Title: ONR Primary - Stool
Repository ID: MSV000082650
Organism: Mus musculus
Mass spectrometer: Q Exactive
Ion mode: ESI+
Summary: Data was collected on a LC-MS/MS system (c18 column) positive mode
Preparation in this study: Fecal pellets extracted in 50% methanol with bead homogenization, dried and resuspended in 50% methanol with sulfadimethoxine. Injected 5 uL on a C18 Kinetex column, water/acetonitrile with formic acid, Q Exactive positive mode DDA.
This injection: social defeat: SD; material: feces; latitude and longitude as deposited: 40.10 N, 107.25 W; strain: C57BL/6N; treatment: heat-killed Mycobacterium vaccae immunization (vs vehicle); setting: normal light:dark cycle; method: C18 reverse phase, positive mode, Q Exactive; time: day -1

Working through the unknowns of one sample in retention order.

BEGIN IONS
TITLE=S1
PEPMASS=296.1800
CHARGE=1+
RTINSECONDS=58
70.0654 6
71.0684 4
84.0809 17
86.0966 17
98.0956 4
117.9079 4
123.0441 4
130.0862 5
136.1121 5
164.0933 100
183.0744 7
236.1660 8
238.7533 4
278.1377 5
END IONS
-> By mass alone: 136.1121 C9H14N+, 130.0862 C6H12NO2+, 86.0966 C5H12N+, 84.0809 C5H10N+, 70.0654 C4H8N+. Commonly read as 86.0966 (leucine or isoleucine immonium), 84.0809 (lysine or pipecolate immonium), though other structures fit.

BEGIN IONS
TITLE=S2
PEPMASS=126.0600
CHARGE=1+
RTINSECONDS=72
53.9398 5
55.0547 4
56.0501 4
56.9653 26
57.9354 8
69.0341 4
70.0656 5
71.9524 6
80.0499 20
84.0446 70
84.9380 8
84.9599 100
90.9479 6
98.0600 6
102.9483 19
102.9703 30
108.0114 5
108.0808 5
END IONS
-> No confident match or formula.

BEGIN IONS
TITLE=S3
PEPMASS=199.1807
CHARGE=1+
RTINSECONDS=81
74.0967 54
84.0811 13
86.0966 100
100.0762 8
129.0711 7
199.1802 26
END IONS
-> Ion C11H23N2O+, likely [M+H]+ of C11H22N2O; structure open.
Assigned peaks: 199.1802 precursor; 100.0762 C5H10NO+ (C6H13N lost); 86.0966 C5H12N+; 84.0811 C5H10N+; 74.0967 C4H12N+

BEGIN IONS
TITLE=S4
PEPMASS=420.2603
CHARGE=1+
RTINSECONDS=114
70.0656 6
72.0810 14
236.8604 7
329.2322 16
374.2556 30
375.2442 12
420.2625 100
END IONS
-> Mass differences fit CH2O2 to 374.2556. By mass alone: 72.0810 C4H10N+, 70.0656 C4H8N+. Commonly read as 70.0656 (proline immonium), though other structures fit. Candidate ion formulas, none certain: C20H38NO8+, score 0.29; C21H42NO3S2+, score 0.14.

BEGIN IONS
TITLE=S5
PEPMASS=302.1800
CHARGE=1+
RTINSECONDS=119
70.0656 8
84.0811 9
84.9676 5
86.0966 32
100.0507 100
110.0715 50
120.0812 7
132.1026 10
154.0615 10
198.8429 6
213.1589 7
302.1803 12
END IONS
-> By mass alone: 132.1026 C6H14NO2+, 100.0507 C3H6N3O+, 86.0966 C5H12N+, 84.0811 C5H10N+, 70.0656 C4H8N+. Commonly read as 86.0966 (leucine or isoleucine immonium), though other structures fit.

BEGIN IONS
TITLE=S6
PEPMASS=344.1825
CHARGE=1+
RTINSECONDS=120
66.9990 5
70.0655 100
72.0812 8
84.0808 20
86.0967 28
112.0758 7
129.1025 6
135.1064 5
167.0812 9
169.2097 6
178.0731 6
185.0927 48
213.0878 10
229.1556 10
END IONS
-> [M+H]+ of C15H25N3O6; a weak lead is Asp-Pro-Ile, CCC(C)C(NC(=O)C1CCCN1C(=O)C(N)CC(=O)O)C(=O)O or something close to it.
Assigned peaks: 229.1556 C11H21N2O3+; 213.0878 C9H13N2O4+; 185.0927 C8H13N2O3+; 167.0812 C8H11N2O2+; 129.1025 C6H13N2O+; 112.0758 C6H10NO+; 86.0967 C5H12N+; 84.0808 C5H10N+; 72.0812 C4H10N+; 70.0655 C4H8N+
Structure candidates for C15H25N3O6 [M+H]+, most likely first: Asp-Pro-Ile, CCC(C)C(NC(=O)C1CCCN1C(=O)C(N)CC(=O)O)C(=O)O (0.12); Asp-Pro-Leu, CC(C)CC(NC(=O)C1CCCN1C(=O)C(N)CC(=O)O)C(=O)O (0.12); something else (0.76)

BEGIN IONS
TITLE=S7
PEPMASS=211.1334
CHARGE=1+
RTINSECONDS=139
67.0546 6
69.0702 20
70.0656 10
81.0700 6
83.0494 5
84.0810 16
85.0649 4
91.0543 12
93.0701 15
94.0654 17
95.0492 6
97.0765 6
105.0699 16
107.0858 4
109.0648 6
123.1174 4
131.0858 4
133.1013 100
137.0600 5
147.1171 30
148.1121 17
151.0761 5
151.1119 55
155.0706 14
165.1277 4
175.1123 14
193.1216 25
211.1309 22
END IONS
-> Mass differences fit 2 H2O to 175.1123, C4H8 to 155.0706, C2H4O2 to 151.1119, CH2O2 + H2O to 147.1171. By mass alone: 155.0706 C8H11O3+, 151.1119 C10H15O+, 148.1121 C10H14N+, 147.1171 C11H15+, 133.1013 C10H13+, 109.0648 C7H9O+, 105.0699 C8H9+, 95.0492 C6H7O+, 93.0701 C7H9+, 91.0543 C7H7+, 81.0700 C6H9+, 69.0702 C5H9+, 67.0546 C5H7+.

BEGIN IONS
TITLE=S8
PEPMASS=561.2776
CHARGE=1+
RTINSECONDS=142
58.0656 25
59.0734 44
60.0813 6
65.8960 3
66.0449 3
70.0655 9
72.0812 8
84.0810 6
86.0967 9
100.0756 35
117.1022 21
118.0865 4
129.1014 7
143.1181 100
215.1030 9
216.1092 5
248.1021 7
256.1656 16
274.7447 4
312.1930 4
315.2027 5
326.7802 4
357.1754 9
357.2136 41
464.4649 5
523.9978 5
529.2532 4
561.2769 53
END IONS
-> By mass alone: 143.1181 C7H15N2O+, 117.1022 C5H13N2O+, 100.0756 C5H10NO+, 86.0967 C5H12N+, 84.0810 C5H10N+, 72.0812 C4H10N+, 70.0655 C4H8N+, 60.0813 C3H10N+, 58.0656 C3H8N+.

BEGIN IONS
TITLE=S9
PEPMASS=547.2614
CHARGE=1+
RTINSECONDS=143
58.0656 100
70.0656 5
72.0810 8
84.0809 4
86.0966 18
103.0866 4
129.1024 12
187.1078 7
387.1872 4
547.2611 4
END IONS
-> By mass alone: 129.1024 C6H13N2O+, 86.0966 C5H12N+, 72.0810 C4H10N+, 58.0656 C3H8N+. Commonly read as 86.0966 (leucine or isoleucine immonium), though other structures fit.

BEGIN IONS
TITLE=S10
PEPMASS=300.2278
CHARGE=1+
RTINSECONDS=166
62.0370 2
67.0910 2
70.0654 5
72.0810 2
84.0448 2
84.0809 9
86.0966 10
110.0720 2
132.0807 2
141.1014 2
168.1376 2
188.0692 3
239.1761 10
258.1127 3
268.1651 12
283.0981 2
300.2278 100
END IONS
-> Best ion formula, uncertain: C15H30N3O3+. This ion alone may not settle the call.
Assigned peaks: 300.2278 precursor; 239.1761 C13H23N2O2+ (C2H7NO lost); 168.1376 C10H18NO+; 141.1014 C7H13N2O+; 132.0807 C9H10N+; 110.0720 C5H8N3+; 86.0966 C5H12N+; 84.0809 C5H10N+; 84.0448 C4H6NO+; 72.0810 C4H10N+; 70.0654 C4H8N+

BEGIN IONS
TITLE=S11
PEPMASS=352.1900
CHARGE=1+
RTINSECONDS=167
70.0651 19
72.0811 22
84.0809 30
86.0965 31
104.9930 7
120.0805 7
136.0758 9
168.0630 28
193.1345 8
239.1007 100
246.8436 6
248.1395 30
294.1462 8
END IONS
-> By mass alone: 136.0758 C8H10NO+, 120.0805 C8H10N+, 86.0965 C5H12N+, 84.0809 C5H10N+, 72.0811 C4H10N+, 70.0651 C4H8N+. Commonly read as 86.0965 (leucine or isoleucine immonium), 84.0809 (lysine or pipecolate immonium), 70.0651 (proline immonium), though other structures fit.

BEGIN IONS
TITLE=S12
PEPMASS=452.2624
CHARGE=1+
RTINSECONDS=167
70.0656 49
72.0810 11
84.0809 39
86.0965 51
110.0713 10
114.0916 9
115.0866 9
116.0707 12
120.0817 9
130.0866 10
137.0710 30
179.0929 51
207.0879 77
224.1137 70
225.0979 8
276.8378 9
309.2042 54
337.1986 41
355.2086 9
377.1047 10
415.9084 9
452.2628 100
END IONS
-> By mass alone: 137.0710 C7H9N2O+, 130.0866 C6H12NO2+, 116.0707 C5H10NO2+, 115.0866 C5H11N2O+, 114.0916 C6H12NO+, 110.0713 C5H8N3+, 86.0965 C5H12N+, 84.0809 C5H10N+, 72.0810 C4H10N+, 70.0656 C4H8N+. Commonly read as 86.0965 (leucine or isoleucine immonium), 84.0809 (lysine or pipecolate immonium), 70.0656 (proline immonium), though other structures fit.

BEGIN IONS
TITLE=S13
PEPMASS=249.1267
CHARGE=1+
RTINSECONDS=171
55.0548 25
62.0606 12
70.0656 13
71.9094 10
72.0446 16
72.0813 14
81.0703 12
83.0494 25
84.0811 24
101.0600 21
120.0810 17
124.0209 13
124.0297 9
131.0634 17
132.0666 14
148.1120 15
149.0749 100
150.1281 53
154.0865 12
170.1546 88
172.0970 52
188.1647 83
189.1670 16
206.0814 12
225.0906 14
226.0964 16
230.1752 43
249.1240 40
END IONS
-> By mass alone: 172.0970 C8H14NO3+, 170.1546 C10H20NO+, 101.0600 C5H9O2+, 84.0811 C5H10N+, 83.0494 C5H7O+, 81.0703 C6H9+, 72.0813 C4H10N+, 72.0446 C3H6NO+, 70.0656 C4H8N+, 62.0606 C2H8NO+, 55.0548 C4H7+. Commonly read as 84.0811 (lysine or pipecolate immonium), though other structures fit.

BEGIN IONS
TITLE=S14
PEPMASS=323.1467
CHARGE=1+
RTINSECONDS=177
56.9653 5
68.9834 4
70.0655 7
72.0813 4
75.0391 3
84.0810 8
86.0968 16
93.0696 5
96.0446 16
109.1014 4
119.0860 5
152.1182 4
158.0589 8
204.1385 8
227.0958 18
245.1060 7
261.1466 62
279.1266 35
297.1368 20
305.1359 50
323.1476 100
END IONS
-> Mass differences fit H2O to 305.1359. By mass alone: 152.1182 C8H14N3+, 119.0860 C9H11+, 109.1014 C8H13+, 96.0446 C5H6NO+, 93.0696 C7H9+, 86.0968 C5H12N+, 84.0810 C5H10N+, 72.0813 C4H10N+, 70.0655 C4H8N+. Commonly read as 86.0968 (leucine or isoleucine immonium), though other structures fit.

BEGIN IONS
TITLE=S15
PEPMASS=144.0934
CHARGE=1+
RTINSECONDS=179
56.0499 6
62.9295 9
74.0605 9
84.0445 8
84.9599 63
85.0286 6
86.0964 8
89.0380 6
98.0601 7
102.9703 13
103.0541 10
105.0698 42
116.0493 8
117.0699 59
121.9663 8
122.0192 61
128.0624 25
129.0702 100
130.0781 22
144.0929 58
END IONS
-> By mass alone: 129.0702 C10H9+, 117.0699 C9H9+, 105.0698 C8H9+, 103.0541 C8H7+, 89.0380 C7H5+.

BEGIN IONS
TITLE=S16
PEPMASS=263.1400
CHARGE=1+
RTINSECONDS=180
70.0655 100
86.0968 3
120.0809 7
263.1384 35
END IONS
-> [M+H]+ of C14H18N2O3; probably Prolylyphenylalanine, O=C(O)C(Cc1ccccc1)NC(=O)C1CCCN1 or a near isomer.
Assigned peaks: 263.1384 precursor; 120.0809 C8H10N+; 70.0655 C4H8N+
Structure candidates for C14H18N2O3 [M+H]+, most likely first: Prolylyphenylalanine, O=C(O)C(Cc1ccccc1)NC(=O)C1CCCN1 (0.74); something else (0.26)

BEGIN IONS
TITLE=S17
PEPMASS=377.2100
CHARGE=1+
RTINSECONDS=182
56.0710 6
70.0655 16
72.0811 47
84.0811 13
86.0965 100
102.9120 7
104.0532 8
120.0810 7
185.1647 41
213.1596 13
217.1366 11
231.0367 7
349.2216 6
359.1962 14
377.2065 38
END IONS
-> Candidate ion formulas, none certain: C17H33N2O5S+, score 0.74. Top candidate: [M+H]+ of C17H32N2O5S. Assuming C17H33N2O5S+: main product ions: 217.1366 C10H21N2OS+, 213.1596 C11H21N2O2+, 185.1647 C10H21N2O+, 120.0810 C8H10N+, 104.0532 C4H10NS+, 86.0965 C5H12N+, 84.0811 C5H10N+, 72.0811 C4H10N+, 70.0655 C4H8N+.

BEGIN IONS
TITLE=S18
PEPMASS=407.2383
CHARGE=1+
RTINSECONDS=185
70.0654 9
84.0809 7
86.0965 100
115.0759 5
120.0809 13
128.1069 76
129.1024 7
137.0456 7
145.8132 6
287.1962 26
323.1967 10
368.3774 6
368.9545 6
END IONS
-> Candidate ion formulas, none certain: C18H35N2O8+, score 0.71. Assuming C18H35N2O8+: main product ions: 323.1967 C17H27N2O4+, 287.1962 C14H27N2O4+, 137.0456 C4H9O5+, 129.1024 C6H13N2O+, 128.1069 C7H14NO+, 120.0809 C8H10N+, 115.0759 C6H11O2+, 86.0965 C5H12N+, 84.0809 C5H10N+, 70.0654 C4H8N+.

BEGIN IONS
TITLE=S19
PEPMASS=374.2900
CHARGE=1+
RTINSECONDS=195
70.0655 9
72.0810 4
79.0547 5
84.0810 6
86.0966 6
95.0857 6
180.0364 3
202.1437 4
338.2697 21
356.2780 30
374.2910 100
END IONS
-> Ion C20H40NO5+, likely [M+H]+ of C20H39NO5; structure open.
Assigned peaks: 374.2910 precursor; 338.2697 C20H36NO3+ (2 H2O lost); 202.1437 C10H20NO3+; 95.0857 C7H11+; 86.0966 C5H12N+; 84.0810 C5H10N+; 79.0547 C6H7+; 72.0810 C4H10N+; 70.0655 C4H8N+
Structure candidates for C20H39NO5 [M+H]+, most likely first: CC1CC(C)C(=O)OCC(C)(O)C(O)C(C)N(C)CC(C)CC(C)(O)C1 (0.26); CCC1OC(=O)C(C)CCCC(O)CC(C)CN(C)C(C)C(O)C1(C)O (0.14); CC1CN(C)C(C)C(O)C(C)(O)C(C)OC(=O)C(C)CCCC(C)(O)C1 (0.09); CCC1OC(=O)C(C)CC(C)CC(C)(O)CCCN(C)C(C)C(O)C1O (0.07); something else (0.44)
